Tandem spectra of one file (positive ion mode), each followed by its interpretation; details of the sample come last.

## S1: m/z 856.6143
60.0816 = 3.8
71.0737 = 2.1
86.0970 = 23.4 C5H12N+
104.1077 = 2.1
125.0001 = 10.5
146.9819 = 2.0
184.0734 = 100.0
185.0767 = 4.1
637.4833 = 2.6
673.5405 = 4.4
798.5627 = 17.6
799.5662 = 5.4
Call: Tentative composition C49H88NNaO7P+. This ion alone may not settle the call. Confidence 0.68. Retention 5.6 min.

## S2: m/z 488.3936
57.0707 = 45.9 C4H9+
59.0612 = 23.1
67.0550 = 6.1 C5H7+
109.1016 = 10.2 C8H13+
127.1120 = 43.0 C8H15O+
327.2530 = 100.0 C19H35O4+
328.2562 = 12.5
Call: Tentative composition C27H54NO6+. Retention 5.6 min.

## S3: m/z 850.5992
60.0816 = 3.6
86.0970 = 19.6 C5H12N+
104.1074 = 2.4
125.0000 = 10.7 C2H6O4P+
184.0733 = 100.0
185.0769 = 5.8
850.5934 = 7.7 C48H85NO9P+ (precursor)
Call: Tentatively the lipid PC 40:6;O (C48H84NO9P, [M+H]+). Confidence 0.68. Retention 5.6 min.

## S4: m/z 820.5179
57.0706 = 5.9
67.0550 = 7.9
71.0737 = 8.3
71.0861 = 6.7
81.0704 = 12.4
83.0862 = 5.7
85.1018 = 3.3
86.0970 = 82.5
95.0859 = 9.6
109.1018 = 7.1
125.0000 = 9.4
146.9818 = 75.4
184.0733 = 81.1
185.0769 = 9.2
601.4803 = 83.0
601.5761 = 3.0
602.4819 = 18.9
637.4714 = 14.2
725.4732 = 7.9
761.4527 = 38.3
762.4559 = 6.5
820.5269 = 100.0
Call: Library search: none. No formula scored well. Small ions: 109.1018 C8H13+, 95.0859 C7H11+, 86.0970 C5H12N+, 83.0862 C6H11+, 81.0704 C6H9+, 71.0861 C5H11+, 67.0550 C5H7+, 57.0706 C4H9+. Retention 5.6 min.

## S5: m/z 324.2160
57.0706 = 2.3
149.0234 = 100.0 C8H5O3+
150.0267 = 7.5
176.0560 = 5.0
205.0862 = 15.2
279.1579 = 2.4
Call: [M+NH4]+ of C18H26O4; a weak lead is 2-O-(3-methylbutyl) 1-O-pentyl benzene-1,2-dicarboxylate, CCCCCOC(=O)c1ccccc1C(=O)OCCC(C)C or something close to it. Likely class: Benzene and substituted derivatives. Confidence 0.51. Retention 5.7 min.

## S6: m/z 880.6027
71.0737 = 5.0
86.0970 = 29.4 C5H12N+
125.0001 = 9.5 C2H6O4P+
146.9821 = 4.9
184.0733 = 100.0
185.0774 = 5.4
697.5378 = 27.1
698.5355 = 7.2
821.5402 = 10.5 C46H78O10P+
822.5367 = 4.3
Call: Tentative composition C49H87NO10P+. Confidence 0.63. Retention 5.7 min.

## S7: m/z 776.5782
60.0816 = 3.6
86.0970 = 16.7 C5H12N+
104.1076 = 2.8
125.0001 = 9.8 C2H6O4P+
184.0734 = 100.0
185.0769 = 4.7
776.5786 = 13.6 C42H83NO9P+ (precursor)
Call: Likely formula C42H82NO9P ([M+H]+, ion C42H83NO9P+). Likely class: Glycerophospholipids. Confidence 0.85. Retention 5.7 min.

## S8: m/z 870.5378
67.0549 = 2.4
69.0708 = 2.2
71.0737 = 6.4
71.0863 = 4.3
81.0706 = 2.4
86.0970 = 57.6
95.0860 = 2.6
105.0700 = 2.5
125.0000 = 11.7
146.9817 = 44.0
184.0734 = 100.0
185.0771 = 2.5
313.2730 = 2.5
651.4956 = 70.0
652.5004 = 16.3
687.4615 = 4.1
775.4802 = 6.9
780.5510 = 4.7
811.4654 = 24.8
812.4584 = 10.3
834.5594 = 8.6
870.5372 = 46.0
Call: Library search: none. No formula scored well. Neutral losses: C3H9N to 811.4654. Small ions: 86.0970 C5H12N+. Retention 5.8 min.

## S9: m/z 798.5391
60.0816 = 3.0
86.0971 = 16.6 C5H12N+
125.0001 = 10.7
184.0734 = 100.0
185.0772 = 3.4
657.5048 = 2.7
Call: Likely the lipid PC 34:1 (C42H82NO8P, [M+K]+). This ion alone may not settle the call. Confidence 0.78. Retention 5.8 min.

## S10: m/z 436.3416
57.0707 = 7.8 C4H9+
71.0863 = 14.5 C5H11+
113.1327 = 3.1
149.0235 = 100.0 C8H5O3+
150.0270 = 3.9
167.0338 = 17.3 C8H7O4+
279.1589 = 4.3 C16H23O4+
Call: Likely formula C26H42O4 ([M+NH4]+, ion C26H46NO4+). Confidence 0.93. Retention 5.8 min.
Chance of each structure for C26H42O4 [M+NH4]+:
  Dinonyl phthalate, CCCCCCCCCOC(=O)c1ccccc1C(=O)OCCCCCCCCC 0.11
  Octyl decyl phthalate, CCCCCCCCCCOC(=O)c1ccccc1C(=O)OCCCCCCCC 0.05
  1-O-heptyl 2-O-undecyl benzene-1,2-dicarboxylate, CCCCCCCCCCCOC(=O)c1ccccc1C(=O)OCCCCCCC 0.04
  bis(2-ethylheptyl) benzene-1,2-dicarboxylate, CCCCCC(CC)COC(=O)c1ccccc1C(=O)OCC(CC)CCCCC 0.03
  something else 0.77

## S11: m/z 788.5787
60.0816 = 3.6
86.0971 = 18.1 C5H12N+
125.0001 = 10.1 C2H6O4P+
184.0734 = 100.0
185.0769 = 3.1
756.5538 = 13.0 C42H79NO8P+
757.5575 = 3.0
788.5837 = 2.3 C43H83NO9P+ (precursor)
Call: Tentative composition C43H83NO9P+. Retention 5.8 min.

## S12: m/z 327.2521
57.0707 = 100.0 C4H9+
58.0740 = 2.8
67.0550 = 12.0 C5H7+
109.1015 = 17.4 C8H13+
127.1120 = 57.6 C8H15O+
128.1154 = 4.2
327.2530 = 68.4 C19H35O4+ (precursor)
Call: Tentative composition C19H35O4+. Retention 5.8 min.

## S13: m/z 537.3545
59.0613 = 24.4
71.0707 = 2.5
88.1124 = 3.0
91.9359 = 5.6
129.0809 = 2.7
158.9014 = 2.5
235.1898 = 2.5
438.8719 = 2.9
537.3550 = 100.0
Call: Tentative composition C29H54KO6+. This ion alone may not settle the call. Retention 5.8 min.

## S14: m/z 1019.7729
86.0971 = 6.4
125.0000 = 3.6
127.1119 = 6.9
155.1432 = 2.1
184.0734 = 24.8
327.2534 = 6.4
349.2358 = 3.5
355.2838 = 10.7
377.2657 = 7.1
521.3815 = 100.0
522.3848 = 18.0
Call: The ion is C58H108NaO12+. Some main peaks are unassigned, so the spectrum may be mixed. Retention 5.8 min.

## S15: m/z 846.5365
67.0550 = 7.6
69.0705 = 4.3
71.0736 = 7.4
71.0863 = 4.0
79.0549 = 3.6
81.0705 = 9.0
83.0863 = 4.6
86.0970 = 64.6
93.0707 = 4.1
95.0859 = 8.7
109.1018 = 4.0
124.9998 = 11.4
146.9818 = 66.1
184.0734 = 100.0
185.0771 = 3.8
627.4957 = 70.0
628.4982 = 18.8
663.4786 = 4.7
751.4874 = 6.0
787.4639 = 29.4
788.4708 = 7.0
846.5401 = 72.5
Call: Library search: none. No formula scored well. Neutral losses: C3H9N to 787.4639. Small ions: 95.0859 C7H11+, 86.0970 C5H12N+, 81.0705 C6H9+, 67.0550 C5H7+. Retention 5.9 min.

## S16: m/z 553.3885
59.0611 = 1.6
263.1986 = 3.1 C15H28NaO2+
313.1806 = 57.2 C15H30NaO3S+
314.1824 = 5.2
553.3899 = 100.0 C30H58NaO5S+ (precursor)
Call: Likely formula C30H58O5S ([M+Na]+, ion C30H58NaO5S+). Confidence 0.71. Retention 5.9 min.
Chance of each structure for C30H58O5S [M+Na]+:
  Didodecyl 3,3'-sulphinylbispropionate, CCCCCCCCCCCCOC(=O)CC[S+]([O-])CCC(=O)OCCCCCCCCCCCC 0.37
  something else 0.63

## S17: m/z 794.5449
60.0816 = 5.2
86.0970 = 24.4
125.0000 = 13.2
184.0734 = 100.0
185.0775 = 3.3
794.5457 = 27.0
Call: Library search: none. No formula scored well. Small ions: 86.0970 C5H12N+, 60.0816 C3H10N+. Retention 5.9 min.

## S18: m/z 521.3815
57.0707 = 16.7 C4H9+
59.0611 = 13.2
67.0548 = 2.1 C5H7+
71.0861 = 3.3 C5H11+
74.0971 = 37.6
81.0707 = 3.1 C6H9+
85.1017 = 2.6 C6H13+
88.1129 = 9.1
95.0860 = 2.6 C7H11+
109.1021 = 3.2 C8H13+
127.1121 = 11.5 C8H15O+
151.0759 = 7.0 C9H11O2+
155.1431 = 2.8 C10H19O+
165.8805 = 2.1
168.0551 = 1.6
184.0737 = 7.0
247.1423 = 1.9
271.2803 = 1.7
327.2529 = 3.9
355.2851 = 9.7
377.2679 = 11.3 C21H38NaO4+
521.3811 = 100.0 C29H54NaO6+ (precursor)
Call: The ion is C29H54NaO6+. Likely class: Glycerolipids. Confidence 0.99. Retention 5.9 min.

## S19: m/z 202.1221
102.0915 = 1.1
145.0883 = 1.0
173.0835 = 1.7
174.0913 = 43.3 C11H12NO+
175.0948 = 3.6
202.1226 = 100.0 C13H16NO+ (precursor)
Call: [M+H]+ of C13H15NO; best candidate, uncertain: 6-ethoxy-2,4-dimethylquinoline, CCOc1ccc2nc(C)cc(C)c2c1. Confidence 0.67. Retention 6.0 min.
Chance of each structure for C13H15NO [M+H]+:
  6-ethoxy-2,4-dimethylquinoline, CCOc1ccc2nc(C)cc(C)c2c1 0.67
  something else 0.33

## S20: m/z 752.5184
57.0707 = 4.9 C4H9+
59.0612 = 7.3
67.0551 = 11.3 C5H7+
69.0706 = 5.1 C5H9+
71.0736 = 5.9
71.0862 = 7.1 C5H11+
81.0705 = 13.4 C6H9+
86.0970 = 49.6 C5H12N+
95.0860 = 14.7 C7H11+
109.1017 = 6.1 C8H13+
123.1172 = 2.5
125.0000 = 2.1
146.9818 = 100.0 C2H5NaO4P+
184.0735 = 21.8
547.4716 = 9.4
569.4503 = 22.3
570.4603 = 5.4
693.3424 = 2.1
693.4471 = 23.0 C37H67NaO8P+
694.4506 = 2.6
752.5198 = 85.7 C40H76NNaO8P+ (precursor)
Call: Tentatively the lipid PC 32:2 (C40H76NO8P, [M+Na]+). Confidence 0.65. Retention 6.0 min.

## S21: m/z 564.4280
55.0186 = 3.2
57.0707 = 6.3 C4H9+
71.0862 = 8.2 C5H11+
73.0290 = 3.5
74.9906 = 3.9
85.1017 = 6.7 C6H13+
88.1126 = 7.9
97.1017 = 4.1 C7H13+
102.9852 = 38.2 C3H3O2S+
111.1172 = 3.3
120.9956 = 100.0 C3H5O3S+
167.1791 = 2.1
193.0165 = 16.0 C6H9O5S+
211.0269 = 7.4
289.1830 = 11.3 C15H29O3S+
361.2047 = 3.7
379.2143 = 6.8 C18H35O6S+
547.4025 = 2.3
Call: [M+NH4]+ of C30H58O6S; a weak lead is Propanoic acid, 3,3'-sulfonylbis-, didodecyl ester, CCCCCCCCCCCCOC(=O)CCS(=O)(=O)CCC(=O)OCCCCCCCCCCCC or something close to it. Likely class: Carboxylic acids and derivatives. Confidence 0.51. Retention 6.0 min.
Chance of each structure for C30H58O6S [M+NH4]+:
  Propanoic acid, 3,3'-sulfonylbis-, didodecyl ester, CCCCCCCCCCCCOC(=O)CCS(=O)(=O)CCC(=O)OCCCCCCCCCCCC 0.51
  CC(C)CCCCCCCCCOC(=O)CCS(=O)(=O)CCC(=O)OCCCCCCCCCC(C)C (in silico) 0.04
  something else 0.45

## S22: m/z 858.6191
60.0815 = 4.3 C3H10N+
86.0970 = 19.3 C5H12N+
125.0000 = 10.5 C2H6O4P+
184.0733 = 100.0
185.0769 = 4.4
858.6317 = 8.3 C47H89NO10P+ (precursor)
Call: Tentative composition C47H89NO10P+. Confidence 0.50. Retention 6.1 min.

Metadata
Source: Homo sapiens
Preparation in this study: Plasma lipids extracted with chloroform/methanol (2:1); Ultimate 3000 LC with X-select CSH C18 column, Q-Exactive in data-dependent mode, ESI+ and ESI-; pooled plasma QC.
Material: plasma
Extract: chloroform/methanol (2:1)
Title: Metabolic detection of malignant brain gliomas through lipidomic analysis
Tags: Malignant brain gliomas, Lipidomics
